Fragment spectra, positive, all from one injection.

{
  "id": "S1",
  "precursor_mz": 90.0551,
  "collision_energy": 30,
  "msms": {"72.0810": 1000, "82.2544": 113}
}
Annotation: The ion is C3H8NO2+. This scan alone may not settle the call. Much of the strong signal is not assigned to this ion. Retention 859 s.

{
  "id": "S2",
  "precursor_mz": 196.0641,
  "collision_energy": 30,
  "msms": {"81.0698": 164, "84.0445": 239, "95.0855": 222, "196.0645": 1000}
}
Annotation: [M+H]+ of C6H13NO4S, probably MES, O=S(=O)(O)CCN1CCOCC1. This scan alone may not settle the call. (p = 0.88) The spectrum may be mixed. Retention 858 s.
Ranked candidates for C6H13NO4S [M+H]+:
- MES, O=S(=O)(O)CCN1CCOCC1: 0.88
- not listed: 0.12
Assigned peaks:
- 196.0645 C6H14NO4S+ precursor
- 84.0445 C4H6NO+
- 81.0698 C6H9+

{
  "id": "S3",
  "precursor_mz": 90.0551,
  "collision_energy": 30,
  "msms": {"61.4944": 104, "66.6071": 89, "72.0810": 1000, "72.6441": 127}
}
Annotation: The ion is C3H8NO2+. This scan alone may not settle the call. Much of the strong signal is not assigned to this ion. Retention 856 s.

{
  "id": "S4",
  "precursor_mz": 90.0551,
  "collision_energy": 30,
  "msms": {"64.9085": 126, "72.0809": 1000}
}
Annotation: The ion is C3H8NO2+. This scan alone may not settle the call. Much of the strong signal is not assigned to this ion. Retention 852 s.

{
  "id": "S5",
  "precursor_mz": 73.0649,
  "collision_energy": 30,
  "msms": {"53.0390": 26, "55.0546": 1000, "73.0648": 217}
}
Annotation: C4H9O+; most likely C4H8O as [M+H]+. No structure assigned. (p = 0.94). Retention 849 s.
Ranked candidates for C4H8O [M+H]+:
- Tetrahydrofuran, C1CCOC1: 0.34
- Butanone, CCC(C)=O: 0.08
- 2-methylpropanal, CC(C)C=O: 0.06
- Cyclobutanol, OC1CCC1: 0.03
- not listed: 0.49
Assigned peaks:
- 73.0648 C4H9O+ precursor
- 55.0546 C4H7+ loss of H2O

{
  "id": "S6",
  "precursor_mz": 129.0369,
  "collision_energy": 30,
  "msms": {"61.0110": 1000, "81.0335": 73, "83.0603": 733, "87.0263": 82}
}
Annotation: Tentatively Furfuryl methyl sulfide, CSCc1ccco1 (C6H8OS, [M+H]+). (p = 0.64) The spectrum may be mixed. Retention 863 s.
Ranked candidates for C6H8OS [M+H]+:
- Furfuryl methyl sulfide, CSCc1ccco1: 0.64
- not listed: 0.36
Assigned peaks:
- 87.0263 C4H7S+ loss of C2H2O
- 81.0335 C5H5O+ loss of CH4S
- 61.0110 C2H5S+ loss of C4H4O

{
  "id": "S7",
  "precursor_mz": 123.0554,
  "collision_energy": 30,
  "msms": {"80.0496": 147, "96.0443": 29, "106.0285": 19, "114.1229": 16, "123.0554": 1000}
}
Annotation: [M+H]+ of C6H6N2O, probably Nicotinamide, NC(=O)c1cccnc1. (p = 0.74). Retention 860 s.
Ranked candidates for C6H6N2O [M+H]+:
- Nicotinamide, NC(=O)c1cccnc1: 0.74
- not listed: 0.26
Assigned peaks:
- 123.0554 C6H7N2O+ precursor
- 106.0285 C6H4NO+ loss of NH3
- 96.0443 C5H6NO+ loss of HCN
- 80.0496 C5H6N+ loss of HNCO

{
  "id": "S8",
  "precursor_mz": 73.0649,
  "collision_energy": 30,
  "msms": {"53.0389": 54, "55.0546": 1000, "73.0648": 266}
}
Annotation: The ion is C4H9O+. (p = 1.00). Retention 856 s.
Ranked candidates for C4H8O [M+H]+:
- Butanone, CCC(C)=O: 0.15
- 2-methylpropanal, CC(C)C=O: 0.14
- Butanal, CCCC=O: 0.03
- not listed: 0.68
Assigned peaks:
- 73.0648 C4H9O+ precursor
- 55.0546 C4H7+ loss of H2O

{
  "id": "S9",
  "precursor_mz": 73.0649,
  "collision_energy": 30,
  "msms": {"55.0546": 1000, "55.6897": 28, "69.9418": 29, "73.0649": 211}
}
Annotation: The ion is C4H9O+. (p = 1.00). Retention 862 s.
Ranked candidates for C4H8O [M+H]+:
- 2-methylpropanal, CC(C)C=O: 0.14
- Butanone, CCC(C)=O: 0.08
- Butanal, CCCC=O: 0.03
- not listed: 0.75
Assigned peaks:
- 73.0649 C4H9O+ precursor
- 55.0546 C4H7+ loss of H2O

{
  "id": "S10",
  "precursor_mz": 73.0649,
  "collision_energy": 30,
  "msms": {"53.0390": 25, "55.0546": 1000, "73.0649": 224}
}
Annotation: The ion is C4H9O+. (p = 1.00). Retention 852 s.
Ranked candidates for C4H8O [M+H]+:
- 2-methylpropanal, CC(C)C=O: 0.14
- Butanone, CCC(C)=O: 0.09
- Butanal, CCCC=O: 0.03
- not listed: 0.74
Assigned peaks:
- 73.0649 C4H9O+ precursor
- 55.0546 C4H7+ loss of H2O

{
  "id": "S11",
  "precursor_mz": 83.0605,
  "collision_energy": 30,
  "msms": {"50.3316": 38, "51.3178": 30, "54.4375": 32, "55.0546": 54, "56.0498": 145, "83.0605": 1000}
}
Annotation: C4H7N2+; most likely C4H6N2 as [M+H]+. No structure assigned. Retention 861 s.

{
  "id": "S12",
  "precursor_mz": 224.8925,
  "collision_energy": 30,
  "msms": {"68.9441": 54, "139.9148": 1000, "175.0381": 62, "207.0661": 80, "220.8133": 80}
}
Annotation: Likely salt cluster ion: N2O6NaK2+. This scan alone may not settle the call. (p = 0.95). Retention 859 s.

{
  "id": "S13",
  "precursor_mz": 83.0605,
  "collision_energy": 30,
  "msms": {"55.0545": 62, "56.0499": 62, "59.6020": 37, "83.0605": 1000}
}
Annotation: C4H7N2+; most likely C4H6N2 as [M+H]+. No structure assigned. Retention 850 s.

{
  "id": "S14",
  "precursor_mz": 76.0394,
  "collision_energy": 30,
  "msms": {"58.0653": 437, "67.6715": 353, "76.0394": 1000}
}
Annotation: Tentative composition C2H6NO2+. This scan alone may not settle the call. Retention 857 s.

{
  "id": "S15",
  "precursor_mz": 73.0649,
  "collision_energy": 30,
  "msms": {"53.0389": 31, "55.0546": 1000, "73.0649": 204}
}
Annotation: C4H9O+; most likely C4H8O as [M+H]+. No structure assigned. (p = 0.88). Retention 859 s.
Ranked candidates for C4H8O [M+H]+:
- Butanal, CCCC=O: 0.18
- 2-methylpropanal, CC(C)C=O: 0.09
- Butanone, CCC(C)=O: 0.07
- Cyclobutanol, OC1CCC1: 0.05
- Tetrahydrofuran, C1CCOC1: 0.03
- not listed: 0.58
Assigned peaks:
- 73.0649 C4H9O+ precursor
- 55.0546 C4H7+ loss of H2O

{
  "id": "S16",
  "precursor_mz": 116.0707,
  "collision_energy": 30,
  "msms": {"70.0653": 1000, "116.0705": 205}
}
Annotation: Tentatively Proline, O=C(O)C1CCCN1 (C5H9NO2, [M+H]+). This scan alone may not settle the call. (p = 0.68). Retention 854 s.
Ranked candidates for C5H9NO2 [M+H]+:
- Proline, O=C(O)C1CCCN1: 0.68
- 2-(prop-1-enylamino)acetic acid, CC=CNCC(=O)O: 0.07
- not listed: 0.25
Assigned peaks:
- 116.0705 C5H10NO2+ precursor
- 70.0653 C4H8N+ loss of CH2O2

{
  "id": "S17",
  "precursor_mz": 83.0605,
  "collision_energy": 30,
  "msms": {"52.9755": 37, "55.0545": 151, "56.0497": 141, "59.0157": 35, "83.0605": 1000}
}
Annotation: C4H7N2+; most likely C4H6N2 as [M+H]+. No structure assigned. Retention 853 s.

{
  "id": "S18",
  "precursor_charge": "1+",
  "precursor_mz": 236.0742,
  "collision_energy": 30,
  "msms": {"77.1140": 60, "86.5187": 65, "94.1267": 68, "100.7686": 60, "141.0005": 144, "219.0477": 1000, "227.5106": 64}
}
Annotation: The ion is C12H14NO2S+. (p = 1.00). Retention 850 s.
Assigned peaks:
- 219.0477 C12H11O2S+ loss of NH3
- 141.0005 C6H5O2S+ loss of C6H9N

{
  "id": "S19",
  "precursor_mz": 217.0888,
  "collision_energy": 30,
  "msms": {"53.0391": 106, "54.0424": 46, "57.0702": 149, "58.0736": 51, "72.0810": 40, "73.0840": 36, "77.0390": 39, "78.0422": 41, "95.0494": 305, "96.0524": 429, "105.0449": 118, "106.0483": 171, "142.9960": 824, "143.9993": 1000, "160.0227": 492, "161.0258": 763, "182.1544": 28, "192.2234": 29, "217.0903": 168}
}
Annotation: Likely magnesium adduct ion: MgC4H16N3O4Na+. (p = 0.55). Retention 859 s.

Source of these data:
Sample origin: Arabidopsis thaliana
Mass spectrometer: Thermo Q Exactive HF hybrid Orbitrap
Material: plant tissue
Method: HILIC amide, positive mode
Study: Arabidopsis Nit1 knockout metabolomics
Repository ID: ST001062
